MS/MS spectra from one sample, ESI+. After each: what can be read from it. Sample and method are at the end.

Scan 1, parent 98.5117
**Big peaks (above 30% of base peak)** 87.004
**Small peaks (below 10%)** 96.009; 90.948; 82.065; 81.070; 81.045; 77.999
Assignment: Formula: undetermined. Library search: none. RT = 3.9 min

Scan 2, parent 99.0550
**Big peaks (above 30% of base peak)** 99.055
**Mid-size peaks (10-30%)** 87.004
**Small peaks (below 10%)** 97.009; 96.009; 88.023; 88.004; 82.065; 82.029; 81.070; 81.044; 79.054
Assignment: Ion C4H7N2O+, likely [M+H]+ of C4H6N2O; structure open. RT = 3.9 min

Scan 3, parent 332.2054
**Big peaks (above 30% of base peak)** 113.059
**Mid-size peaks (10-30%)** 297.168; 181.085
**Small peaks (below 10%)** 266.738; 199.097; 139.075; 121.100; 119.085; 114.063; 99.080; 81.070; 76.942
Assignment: Ion formula probably C16H30NO6+. RT = 3.9 min.
Peak assignments: 99.080 C6H11O+; 113.059 C6H9O2+; 181.085 C10H13O3+ (C6H17NO3 lost); 297.168 C16H25O5+ (H2O + NH3 lost)

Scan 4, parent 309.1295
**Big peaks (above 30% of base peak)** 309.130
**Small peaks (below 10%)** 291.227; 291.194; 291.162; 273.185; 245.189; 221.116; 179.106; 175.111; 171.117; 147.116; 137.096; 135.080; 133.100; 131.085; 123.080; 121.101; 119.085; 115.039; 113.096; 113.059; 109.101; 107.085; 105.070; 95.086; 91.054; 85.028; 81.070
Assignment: Ion C14H22NaO6+, likely [M+Na]+ of C14H22O6; structure open. Another ion of the same compound would help confirm this. RT = 4.0 min.
Peak assignments: 81.070 C6H9+; 85.028 C4H5O2+; 91.054 C7H7+; 95.086 C7H11+; 105.070 C8H9+; 107.085 C8H11+; 109.101 C8H13+; 113.059 C6H9O2+ (C8H13NaO4 lost); 113.096 C7H13O+ (C7H9NaO5 lost); 115.039 C5H7O3+ (C9H15NaO3 lost); 119.085 C9H11+ (C5H11NaO6 lost); 121.101 C9H13+ (C5H9NaO6 lost); 123.080 C8H11O+ (C6H11NaO5 lost); 131.085 C10H11+ (C4H11NaO6 lost); 133.100 C10H13+ (C4H9NaO6 lost); 135.080 C9H11O+ (C5H11NaO5 lost); 137.096 C9H13O+ (C5H9NaO5 lost); 147.116 C11H15+ (C3H7NaO6 lost); 175.111 C12H15O+ (C2H7NaO5 lost); 179.106 C11H15O2+ (C3H7NaO4 lost); 221.116 C13H17O3+ (CH5NaO3 lost); 309.130 precursor

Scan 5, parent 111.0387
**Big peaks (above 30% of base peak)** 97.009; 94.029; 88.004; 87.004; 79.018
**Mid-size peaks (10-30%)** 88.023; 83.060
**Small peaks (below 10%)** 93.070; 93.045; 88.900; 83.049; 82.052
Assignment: Formula: undetermined. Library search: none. RT = 4.0 min

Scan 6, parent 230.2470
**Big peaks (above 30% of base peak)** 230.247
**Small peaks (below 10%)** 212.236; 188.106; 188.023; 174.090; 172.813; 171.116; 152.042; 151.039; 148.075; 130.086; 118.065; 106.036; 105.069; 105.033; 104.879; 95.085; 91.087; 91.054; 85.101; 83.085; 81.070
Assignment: Ion formula C14H32NO+; adduct and structure open. A better scan would help confirm this. RT = 4.0 min

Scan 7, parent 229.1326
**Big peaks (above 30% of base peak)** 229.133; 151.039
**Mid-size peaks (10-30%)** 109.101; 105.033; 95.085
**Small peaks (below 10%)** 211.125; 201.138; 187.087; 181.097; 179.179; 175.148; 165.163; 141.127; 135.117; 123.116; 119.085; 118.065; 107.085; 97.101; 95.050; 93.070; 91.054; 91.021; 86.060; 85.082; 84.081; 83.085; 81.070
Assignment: Ion formula C14H17N2O+; adduct and structure open. RT = 4.0 min

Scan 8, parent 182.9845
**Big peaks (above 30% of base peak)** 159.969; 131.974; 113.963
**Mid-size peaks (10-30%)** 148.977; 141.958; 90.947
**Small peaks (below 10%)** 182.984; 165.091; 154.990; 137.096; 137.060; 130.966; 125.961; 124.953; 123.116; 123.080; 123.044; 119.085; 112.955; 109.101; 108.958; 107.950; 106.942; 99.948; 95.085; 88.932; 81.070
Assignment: Reads as iron adduct ion (FeC5H7N2O2+). A better scan would help confirm this. RT = 4.1 min

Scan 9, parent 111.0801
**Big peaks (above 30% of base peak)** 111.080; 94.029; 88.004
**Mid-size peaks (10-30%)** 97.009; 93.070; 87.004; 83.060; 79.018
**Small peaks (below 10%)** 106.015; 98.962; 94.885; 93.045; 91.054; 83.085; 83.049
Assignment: Ion C7H11O+, likely [M+H]+ of C7H10O; structure open. RT = 4.1 min

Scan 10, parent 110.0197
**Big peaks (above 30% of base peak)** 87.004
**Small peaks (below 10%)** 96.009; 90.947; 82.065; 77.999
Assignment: Reads as magnesium adduct ion (MgC2H4N3O+). A better scan would help confirm this. RT = 4.1 min

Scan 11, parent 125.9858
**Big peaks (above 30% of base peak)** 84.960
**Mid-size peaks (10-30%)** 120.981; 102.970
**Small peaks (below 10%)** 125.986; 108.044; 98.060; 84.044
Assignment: Reads as calcium adduct ion (CaC3H4NO2+). RT = 4.1 min

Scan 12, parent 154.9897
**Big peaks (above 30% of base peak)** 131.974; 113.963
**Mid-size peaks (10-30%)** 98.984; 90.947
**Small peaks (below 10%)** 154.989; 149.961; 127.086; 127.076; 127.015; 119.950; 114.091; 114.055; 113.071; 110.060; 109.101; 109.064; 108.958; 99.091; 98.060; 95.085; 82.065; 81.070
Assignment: Likely inorganic or metal-containing ion. RT = 4.1 min

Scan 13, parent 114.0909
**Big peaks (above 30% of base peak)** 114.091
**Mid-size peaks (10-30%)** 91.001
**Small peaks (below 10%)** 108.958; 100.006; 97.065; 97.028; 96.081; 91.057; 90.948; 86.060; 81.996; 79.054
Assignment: Ion formula C6H12NO+; adduct and structure open. RT = 4.2 min

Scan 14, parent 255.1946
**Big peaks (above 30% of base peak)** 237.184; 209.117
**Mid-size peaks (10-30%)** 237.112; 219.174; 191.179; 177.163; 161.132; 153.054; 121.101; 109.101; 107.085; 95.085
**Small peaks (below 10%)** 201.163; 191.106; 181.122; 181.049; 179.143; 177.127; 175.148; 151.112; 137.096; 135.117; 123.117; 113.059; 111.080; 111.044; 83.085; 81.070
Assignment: Ion formula C15H27O3+; adduct and structure open. RT = 4.2 min.
Peak assignments: 81.070 C6H9+ (C9H18O3 lost); 83.085 C6H11+ (C9H16O3 lost); 95.085 C7H11+ (C8H16O3 lost); 107.085 C8H11+ (C7H16O3 lost); 109.101 C8H13+ (C7H14O3 lost); 111.044 C6H7O2+ (C9H20O lost); 111.080 C7H11O+ (C8H16O2 lost); 113.059 C6H9O2+ (C9H18O lost); 121.101 C9H13+ (C6H14O3 lost); 123.117 C9H15+ (C6H12O3 lost); 135.117 C10H15+ (C5H12O3 lost); 137.096 C9H13O+ (C6H14O2 lost); 151.112 C10H15O+ (C5H12O2 lost); 161.132 C12H17+ (C3H10O3 lost); 175.148 C13H19+ (C2H8O3 lost); 177.127 C12H17O+ (C3H10O2 lost); 177.163 C13H21+ (C2H6O3 lost); 179.143 C12H19O+ (C3H8O2 lost); 181.122 C11H17O2+ (C4H10O lost); 191.179 C14H23+ (CH2O2 + H2O lost); 201.163 C15H21+ (3 H2O lost); 219.174 C15H23O+ (2 H2O lost); 237.184 C15H25O2+ (H2O lost)

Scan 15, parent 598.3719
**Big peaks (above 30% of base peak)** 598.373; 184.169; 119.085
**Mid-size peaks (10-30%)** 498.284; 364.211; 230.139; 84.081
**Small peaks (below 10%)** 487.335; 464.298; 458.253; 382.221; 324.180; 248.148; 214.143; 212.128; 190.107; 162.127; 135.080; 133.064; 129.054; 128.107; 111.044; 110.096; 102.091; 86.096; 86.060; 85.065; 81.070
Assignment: Formula candidates: C35H52NO7+ 0.72. If C35H52NO7+: fragments: 498.284 C29H40NO6+, 458.253 C26H36NO6+, 382.221 C20H32NO6+, 364.211 C20H30NO5+, 324.180 C17H26NO5+, 248.148 C11H22NO5+, 230.139 C11H20NO4+, 190.107 C8H16NO4+, 184.169 C11H22NO+, 135.080 C9H11O+, 133.064 C9H9O+, 119.085 C9H11+, 111.044 C6H7O2+, 85.065 C5H9O+. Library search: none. RT = 4.2 min

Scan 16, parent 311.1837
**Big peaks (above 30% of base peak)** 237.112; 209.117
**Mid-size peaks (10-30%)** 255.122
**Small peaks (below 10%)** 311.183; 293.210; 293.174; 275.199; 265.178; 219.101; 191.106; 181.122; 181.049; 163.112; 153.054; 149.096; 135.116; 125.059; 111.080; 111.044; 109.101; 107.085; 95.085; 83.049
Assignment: Ion C17H27O5+, likely [M+H]+ of C17H26O5; structure open. RT = 4.2 min.
Peak assignments: 153.054 C8H9O3+ (C9H18O2 lost); 181.049 C9H9O4+ (C8H18O lost); 191.106 C12H15O2+ (C5H12O3 lost); 209.117 C12H17O3+ (C5H10O2 lost); 237.112 C13H17O4+ (C4H10O lost); 255.122 C13H19O5+ (C4H8 lost); 293.174 C17H25O4+ (H2O lost); 311.183 precursor

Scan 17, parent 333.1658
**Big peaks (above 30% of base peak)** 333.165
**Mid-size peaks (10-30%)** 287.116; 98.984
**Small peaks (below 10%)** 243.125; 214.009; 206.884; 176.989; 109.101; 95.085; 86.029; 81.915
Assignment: Ion formula probably C17H26NaO5+. RT = 4.2 min

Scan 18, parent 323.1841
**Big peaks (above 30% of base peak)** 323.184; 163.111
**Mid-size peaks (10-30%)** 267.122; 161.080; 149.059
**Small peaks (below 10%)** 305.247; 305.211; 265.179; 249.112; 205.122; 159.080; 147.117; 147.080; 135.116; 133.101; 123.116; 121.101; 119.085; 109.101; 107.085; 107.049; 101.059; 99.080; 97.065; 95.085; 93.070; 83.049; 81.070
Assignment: Ion formula probably C18H27O5+. RT = 4.3 min.
Candidates for C18H26O5 [M+H]+, with the chance of each: CC(C)(C)c1cc(CCC(=O)OCC2(CO)COC2)ccc1O (in silico) (0.14); none of these (0.86)
Peak assignments: 81.070 C6H9+; 83.049 C5H7O+; 95.085 C7H11+; 101.059 C5H9O2+; 107.049 C7H7O+; 109.101 C8H13+; 121.101 C9H13+; 147.080 C10H11O+ (C8H16O4 lost); 149.059 C9H9O2+ (C9H18O3 lost); 161.080 C7H13O4+ (C11H14O lost); 163.111 C11H15O+ (C7H12O4 lost); 249.112 C14H17O4+ (C4H10O lost); 267.122 C14H19O5+ (C4H8 lost); 323.184 precursor

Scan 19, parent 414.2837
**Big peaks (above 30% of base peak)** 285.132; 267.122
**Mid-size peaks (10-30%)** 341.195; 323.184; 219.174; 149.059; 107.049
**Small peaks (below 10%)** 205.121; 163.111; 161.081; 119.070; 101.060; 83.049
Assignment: Ion formula C22H40NO6+; adduct and structure open. Much of the strong signal is not assigned to this ion. RT = 4.3 min

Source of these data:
Species: Homo sapiens
Mass spectrometer: Q Exactive
Study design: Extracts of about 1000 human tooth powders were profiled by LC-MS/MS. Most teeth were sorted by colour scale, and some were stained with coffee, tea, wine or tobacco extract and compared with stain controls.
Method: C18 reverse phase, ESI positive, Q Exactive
Clinical group: no disease reported
Extract: methanol-water (1:1)
Material: tooth powder
Study: phase2 1000 teeth
